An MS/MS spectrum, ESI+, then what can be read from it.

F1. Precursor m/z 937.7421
Dominant (over 70%): [937.743 [C57H102NaO8+ (precursor)]]
Minor (10 to 30%): [335.218 [C18H32NaO4+] / 337.234 [C18H34NaO4+] / 655.488 [C39H68NaO6+]]
Trace (up to 10%): [67.054 [C5H7+] / 69.070 [C5H9+] / 69.934 / 81.070 [C6H9+] / 83.085 [C6H11+] / 95.085 [C7H11+] / 109.101 [C8H13+] / 121.101 [C9H13+] / 656.492 / 657.504 [C39H70NaO6+]]
Assignment: Ion formula probably C57H102NaO8+. tR 11.1 min.

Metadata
Mass spectrometer: Q Exactive
Study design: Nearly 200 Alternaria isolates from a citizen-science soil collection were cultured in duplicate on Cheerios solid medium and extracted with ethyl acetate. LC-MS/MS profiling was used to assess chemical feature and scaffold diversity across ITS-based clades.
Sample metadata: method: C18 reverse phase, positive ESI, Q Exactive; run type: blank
Study: Chemical and Genetic Fungal Diversity
Tags: LCMS, ALTERNARIA
MassIVE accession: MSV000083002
